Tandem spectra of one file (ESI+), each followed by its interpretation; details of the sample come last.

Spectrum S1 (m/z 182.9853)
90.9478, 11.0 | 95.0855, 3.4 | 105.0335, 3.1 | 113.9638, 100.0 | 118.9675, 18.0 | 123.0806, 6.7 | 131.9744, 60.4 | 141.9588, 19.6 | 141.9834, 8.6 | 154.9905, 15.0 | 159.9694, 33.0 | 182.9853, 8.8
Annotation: Reads as inorganic or metal-containing ion. Retention time: 620 s.

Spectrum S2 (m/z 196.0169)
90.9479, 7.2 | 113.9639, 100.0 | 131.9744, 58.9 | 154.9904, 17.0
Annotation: Reads as inorganic or metal-containing ion. Retention time: 617 s.

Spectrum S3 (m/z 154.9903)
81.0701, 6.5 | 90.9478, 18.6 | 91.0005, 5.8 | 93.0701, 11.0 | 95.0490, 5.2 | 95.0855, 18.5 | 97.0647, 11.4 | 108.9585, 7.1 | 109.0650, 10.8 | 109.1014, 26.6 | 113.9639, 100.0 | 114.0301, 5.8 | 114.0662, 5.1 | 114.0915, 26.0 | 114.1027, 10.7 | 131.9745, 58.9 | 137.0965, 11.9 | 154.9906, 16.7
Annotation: Reads as iron adduct ion (FeC4H7N2O+). Retention time: 634 s.

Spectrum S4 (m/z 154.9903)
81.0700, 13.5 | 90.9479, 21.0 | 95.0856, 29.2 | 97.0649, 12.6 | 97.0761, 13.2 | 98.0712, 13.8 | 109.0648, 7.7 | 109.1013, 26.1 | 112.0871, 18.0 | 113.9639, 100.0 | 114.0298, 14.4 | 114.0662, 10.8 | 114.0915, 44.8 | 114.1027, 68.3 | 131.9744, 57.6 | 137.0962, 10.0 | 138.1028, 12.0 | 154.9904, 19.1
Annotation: Reads as iron adduct ion (FeC4H7N2O+). This scan alone may not settle the call. Retention time: 645 s.

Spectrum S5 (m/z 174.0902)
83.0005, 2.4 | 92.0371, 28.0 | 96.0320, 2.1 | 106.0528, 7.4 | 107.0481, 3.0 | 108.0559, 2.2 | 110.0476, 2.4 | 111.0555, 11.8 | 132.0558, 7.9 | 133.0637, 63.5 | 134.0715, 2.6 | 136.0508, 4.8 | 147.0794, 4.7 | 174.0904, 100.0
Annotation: Low-mass fragments fit 132.0558 C7H6N3+. Retention time: 658 s.

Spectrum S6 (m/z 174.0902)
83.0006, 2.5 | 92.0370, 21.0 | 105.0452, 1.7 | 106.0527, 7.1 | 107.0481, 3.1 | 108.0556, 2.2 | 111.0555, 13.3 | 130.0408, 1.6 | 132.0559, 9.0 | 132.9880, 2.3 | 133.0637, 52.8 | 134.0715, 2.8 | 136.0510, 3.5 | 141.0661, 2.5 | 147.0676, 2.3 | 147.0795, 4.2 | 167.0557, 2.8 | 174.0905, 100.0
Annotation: Low-mass fragments fit 134.0715 C7H8N3+, 132.0559 C7H6N3+. Retention time: 650 s.

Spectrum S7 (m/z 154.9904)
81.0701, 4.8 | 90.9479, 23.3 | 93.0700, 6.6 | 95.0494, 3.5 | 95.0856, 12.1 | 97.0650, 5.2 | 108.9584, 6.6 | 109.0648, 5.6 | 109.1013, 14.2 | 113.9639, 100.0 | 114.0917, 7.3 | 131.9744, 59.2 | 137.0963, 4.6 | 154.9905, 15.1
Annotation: Reads as iron adduct ion (FeC4H7N2O+). Retention time: 615 s.

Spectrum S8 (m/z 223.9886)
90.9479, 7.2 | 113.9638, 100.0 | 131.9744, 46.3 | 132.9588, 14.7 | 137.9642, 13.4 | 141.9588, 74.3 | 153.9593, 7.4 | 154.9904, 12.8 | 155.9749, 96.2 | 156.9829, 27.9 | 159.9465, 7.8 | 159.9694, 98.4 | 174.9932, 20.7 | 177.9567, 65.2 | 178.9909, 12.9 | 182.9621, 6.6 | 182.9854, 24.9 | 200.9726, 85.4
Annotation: Reads as inorganic or metal-containing ion. Retention time: 635 s.

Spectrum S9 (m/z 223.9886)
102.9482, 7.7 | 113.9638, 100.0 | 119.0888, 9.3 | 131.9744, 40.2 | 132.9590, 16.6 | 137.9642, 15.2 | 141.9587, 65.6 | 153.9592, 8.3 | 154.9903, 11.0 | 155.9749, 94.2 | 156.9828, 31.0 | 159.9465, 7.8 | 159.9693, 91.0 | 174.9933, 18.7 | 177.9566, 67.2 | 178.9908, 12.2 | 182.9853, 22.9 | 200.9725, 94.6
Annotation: Reads as inorganic or metal-containing ion. Retention time: 642 s.

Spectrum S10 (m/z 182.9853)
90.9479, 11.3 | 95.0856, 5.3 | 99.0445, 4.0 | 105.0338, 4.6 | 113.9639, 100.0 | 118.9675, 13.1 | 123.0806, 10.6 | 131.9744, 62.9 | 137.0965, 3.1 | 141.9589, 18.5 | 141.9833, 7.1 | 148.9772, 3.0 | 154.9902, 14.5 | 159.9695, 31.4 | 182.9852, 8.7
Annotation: Reads as inorganic or metal-containing ion. This scan alone may not settle the call. Retention time: 636 s.

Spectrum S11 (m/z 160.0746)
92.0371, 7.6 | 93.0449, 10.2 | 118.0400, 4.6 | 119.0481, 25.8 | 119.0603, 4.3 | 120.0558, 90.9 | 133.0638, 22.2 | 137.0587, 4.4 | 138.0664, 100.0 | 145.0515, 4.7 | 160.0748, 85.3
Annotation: Mass differences fit HCN to 133.0638. Low-mass fragments fit 120.0558 C6H6N3+, 93.0449 C5H5N2+. Retention time: 665 s.

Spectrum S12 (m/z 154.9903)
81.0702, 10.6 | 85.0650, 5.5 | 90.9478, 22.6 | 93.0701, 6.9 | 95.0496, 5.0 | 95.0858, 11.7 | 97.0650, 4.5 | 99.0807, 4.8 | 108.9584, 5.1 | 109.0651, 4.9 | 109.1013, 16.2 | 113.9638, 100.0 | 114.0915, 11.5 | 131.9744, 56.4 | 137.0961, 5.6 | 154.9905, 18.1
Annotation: Reads as iron adduct ion (FeC4H7N2O+). Retention time: 621 s.

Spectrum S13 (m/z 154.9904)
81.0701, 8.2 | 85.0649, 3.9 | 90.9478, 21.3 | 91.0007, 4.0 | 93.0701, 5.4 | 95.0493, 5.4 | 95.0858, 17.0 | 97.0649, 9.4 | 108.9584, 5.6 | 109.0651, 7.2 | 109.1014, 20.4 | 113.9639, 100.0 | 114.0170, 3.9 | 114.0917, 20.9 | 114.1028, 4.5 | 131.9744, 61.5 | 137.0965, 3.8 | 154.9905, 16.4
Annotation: Reads as iron adduct ion (FeC4H7N2O+). Retention time: 628 s.

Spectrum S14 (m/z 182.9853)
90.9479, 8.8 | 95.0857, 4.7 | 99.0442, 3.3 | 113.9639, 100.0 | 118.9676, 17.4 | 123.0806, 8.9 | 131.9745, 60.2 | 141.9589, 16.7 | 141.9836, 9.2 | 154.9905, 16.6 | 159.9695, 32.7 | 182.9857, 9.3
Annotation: Reads as inorganic or metal-containing ion. This scan alone may not settle the call. Retention time: 652 s.

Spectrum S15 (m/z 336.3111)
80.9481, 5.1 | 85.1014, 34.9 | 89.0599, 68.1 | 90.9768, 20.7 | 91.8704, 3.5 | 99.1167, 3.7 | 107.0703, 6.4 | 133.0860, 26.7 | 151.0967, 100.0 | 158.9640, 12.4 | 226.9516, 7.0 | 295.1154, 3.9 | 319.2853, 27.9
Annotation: Likely Triethylene Glycol Monododecyl Ether, CCCCCCCCCCCCOCCOCCOCCO or a close isomer (C18H38O4, [M+NH4]+). Likely class: Organooxygen compounds. Retention time: 643 s.
Ranked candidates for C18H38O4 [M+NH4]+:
Triethylene Glycol Monododecyl Ether, CCCCCCCCCCCCOCCOCCOCCO: 0.71
2-[2-[2-(10-methylundecoxy)ethoxy]ethoxy]ethanol, CC(C)CCCCCCCCCOCCOCCOCCO: 0.06
2-[2-[2-(3-methylundecoxy)ethoxy]ethoxy]ethanol, CCCCCCCCC(C)CCOCCOCCOCCO: 0.05
2-[2-[2-(9-methylundecoxy)ethoxy]ethoxy]ethanol, CCC(C)CCCCCCCCOCCOCCOCCO: 0.04
2-[2-[2-(5-methylundecoxy)ethoxy]ethoxy]ethanol, CCCCCCC(C)CCCCOCCOCCOCCO: 0.03
none of these: 0.11
Fragment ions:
85.1014: C6H13+
107.0703: C4H11O3+
151.0967: C6H15O4+
319.2853: C18H39O4+

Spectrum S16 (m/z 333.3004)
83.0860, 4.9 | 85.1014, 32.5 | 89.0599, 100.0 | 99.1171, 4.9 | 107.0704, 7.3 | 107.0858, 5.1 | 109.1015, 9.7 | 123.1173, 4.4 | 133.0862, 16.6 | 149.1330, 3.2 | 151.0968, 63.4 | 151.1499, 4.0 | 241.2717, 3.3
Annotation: Tentatively 2-[2-(2-tridecoxyethoxy)ethoxy]ethanol, CCCCCCCCCCCCCOCCOCCOCCO or a related isomer (C19H40O4, [M+H]+). Likely class: Organooxygen compounds. Retention time: 659 s.
Ranked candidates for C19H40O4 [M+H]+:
2-[2-(2-tridecoxyethoxy)ethoxy]ethanol, CCCCCCCCCCCCCOCCOCCOCCO: 0.61
2-[2-[2-(11-methyldodecoxy)ethoxy]ethoxy]ethanol, CC(C)CCCCCCCCCCOCCOCCOCCO: 0.04
none of these: 0.35
Fragment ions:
83.0860: C6H11+
85.1014: C6H13+
99.1171: C7H15+
107.0704: C4H11O3+
107.0858: C8H11+
109.1015: C8H13+
123.1173: C9H15+
151.0968: C6H15O4+

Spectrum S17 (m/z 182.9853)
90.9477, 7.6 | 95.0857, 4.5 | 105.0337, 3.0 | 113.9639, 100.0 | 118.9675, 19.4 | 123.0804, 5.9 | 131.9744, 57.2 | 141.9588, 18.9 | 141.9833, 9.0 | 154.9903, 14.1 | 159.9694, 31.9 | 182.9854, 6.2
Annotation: Reads as inorganic or metal-containing ion. This scan alone may not settle the call. Retention time: 630 s.

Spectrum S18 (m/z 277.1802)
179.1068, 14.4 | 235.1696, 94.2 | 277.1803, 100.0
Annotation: Ion C17H25O3+, likely [M+H]+ of C17H24O3; structure open. Retention time: 646 s.
Ranked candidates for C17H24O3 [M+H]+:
(3,6-ditert-butyl-2-formylphenyl) acetate, CC(=O)Oc1c(C(C)(C)C)ccc(C(C)(C)C)c1C=O: 0.09
(2,6-ditert-butyl-4-formylphenyl) acetate, CC(=O)Oc1c(C(C)(C)C)cc(C=O)cc1C(C)(C)C: 0.04
CC(=O)OC=C1C=C(C(C)(C)C)C(=O)C(C(C)(C)C)=C1: 0.03
none of these: 0.84
Fragment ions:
179.1068: C11H15O2+
235.1696: C15H23O2+
277.1803: C17H25O3+ (precursor)

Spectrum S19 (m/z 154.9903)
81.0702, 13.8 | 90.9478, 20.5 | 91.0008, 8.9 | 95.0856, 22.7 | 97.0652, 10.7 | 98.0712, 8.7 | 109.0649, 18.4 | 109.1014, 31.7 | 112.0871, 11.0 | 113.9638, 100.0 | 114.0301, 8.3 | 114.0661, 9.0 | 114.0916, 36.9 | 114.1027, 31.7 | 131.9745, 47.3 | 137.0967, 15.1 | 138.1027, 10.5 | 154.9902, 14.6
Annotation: Reads as iron adduct ion (FeC4H7N2O+). This scan alone may not settle the call. Retention time: 639 s.

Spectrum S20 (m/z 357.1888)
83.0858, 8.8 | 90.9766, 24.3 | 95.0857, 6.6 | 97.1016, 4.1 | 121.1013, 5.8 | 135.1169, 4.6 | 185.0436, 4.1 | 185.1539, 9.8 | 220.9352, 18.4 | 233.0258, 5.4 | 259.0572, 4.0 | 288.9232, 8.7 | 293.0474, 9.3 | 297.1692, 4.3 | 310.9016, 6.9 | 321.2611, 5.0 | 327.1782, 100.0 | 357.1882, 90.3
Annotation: Tentative composition C16H30NaO7+. This scan alone may not settle the call. Retention time: 625 s.
Fragment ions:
83.0858: C6H11+
95.0857: C7H11+
97.1016: C7H13+
121.1013: C9H13+
135.1169: C10H15+
185.1539: C11H21O2+
297.1692: C16H25O5+
327.1782: C15H28NaO6+
357.1882: C16H30NaO7+ (precursor)

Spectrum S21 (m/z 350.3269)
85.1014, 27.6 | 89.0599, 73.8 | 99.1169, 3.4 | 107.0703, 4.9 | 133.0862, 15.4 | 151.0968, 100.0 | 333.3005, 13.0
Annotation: Tentatively 2-[2-(2-tridecoxyethoxy)ethoxy]ethanol, CCCCCCCCCCCCCOCCOCCOCCO or a related isomer (C19H40O4, [M+NH4]+). Likely class: Organooxygen compounds. Retention time: 658 s.
Ranked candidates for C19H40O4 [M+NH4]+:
2-[2-(2-tridecoxyethoxy)ethoxy]ethanol, CCCCCCCCCCCCCOCCOCCOCCO: 0.57
none of these: 0.43
Fragment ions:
85.1014: C6H13+
107.0703: C4H11O3+
151.0968: C6H15O4+
333.3005: C19H41O4+

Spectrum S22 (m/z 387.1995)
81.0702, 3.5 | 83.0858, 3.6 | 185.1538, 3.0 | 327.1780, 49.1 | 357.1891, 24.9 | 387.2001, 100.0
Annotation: Tentative composition C17H32NaO8+. Retention time: 626 s.
Fragment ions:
81.0702: C6H9+
83.0858: C6H11+
185.1538: C11H21O2+
327.1780: C15H28NaO6+
357.1891: C16H30NaO7+
387.2001: C17H32NaO8+ (precursor)

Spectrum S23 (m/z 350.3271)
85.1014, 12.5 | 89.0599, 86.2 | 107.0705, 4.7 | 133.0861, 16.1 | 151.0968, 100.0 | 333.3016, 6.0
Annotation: Tentatively 2-[2-(2-tridecoxyethoxy)ethoxy]ethanol, CCCCCCCCCCCCCOCCOCCOCCO or a related isomer (C19H40O4, [M+NH4]+). Likely class: Organooxygen compounds. Retention time: 664 s.
Ranked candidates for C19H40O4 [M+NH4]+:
2-[2-(2-tridecoxyethoxy)ethoxy]ethanol, CCCCCCCCCCCCCOCCOCCOCCO: 0.56
2-[2-[2-(11-methyldodecoxy)ethoxy]ethoxy]ethanol, CC(C)CCCCCCCCCCOCCOCCOCCO: 0.07
none of these: 0.37
Fragment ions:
85.1014: C6H13+
107.0705: C4H11O3+
151.0968: C6H15O4+

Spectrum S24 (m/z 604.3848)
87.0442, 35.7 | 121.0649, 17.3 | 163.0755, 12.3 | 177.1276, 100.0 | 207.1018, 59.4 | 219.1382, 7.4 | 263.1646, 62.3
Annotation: [M+NH4]+ of C34H50O8, probably Cc1cc(CCC(=O)OCCOCCOCCOC(=O)CCc2cc(C)c(O)c(C(C)(C)C)c2)cc(C(C)(C)C)c1O. Likely class: Benzene and substituted derivatives. Retention time: 640 s.
Ranked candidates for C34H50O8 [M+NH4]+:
Cc1cc(CCC(=O)OCCOCCOCCOC(=O)CCc2cc(C)c(O)c(C(C)(C)C)c2)cc(C(C)(C)C)c1O: 0.85
none of these: 0.15
Fragment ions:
87.0442: C4H7O2+
121.0649: C8H9O+
163.0755: C10H11O2+
177.1276: C12H17O+ (*Cc1cc(C)c(O)c(C(C)(C)C)c1)
207.1018: C12H15O3+
219.1382: C14H19O2+ (*C(=O)CCc1cc(C)c(O)c(C(C)(C)C)c1)
263.1646: C16H23O3+ (*CCOC(=O)CCc1cc(C)c(O)c(C(C)(C)C)c1)

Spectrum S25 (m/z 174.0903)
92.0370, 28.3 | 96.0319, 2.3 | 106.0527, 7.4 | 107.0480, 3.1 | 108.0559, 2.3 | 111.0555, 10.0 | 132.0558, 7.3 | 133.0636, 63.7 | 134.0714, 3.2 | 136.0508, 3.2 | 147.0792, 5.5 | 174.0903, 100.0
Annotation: Low-mass fragments fit 134.0714 C7H8N3+, 132.0558 C7H6N3+. Retention time: 664 s.

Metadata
Instrument: Q Exactive
Study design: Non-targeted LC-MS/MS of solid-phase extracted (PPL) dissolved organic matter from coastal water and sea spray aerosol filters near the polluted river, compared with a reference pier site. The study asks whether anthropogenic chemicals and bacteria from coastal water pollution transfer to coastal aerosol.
Run type: blank
Dataset: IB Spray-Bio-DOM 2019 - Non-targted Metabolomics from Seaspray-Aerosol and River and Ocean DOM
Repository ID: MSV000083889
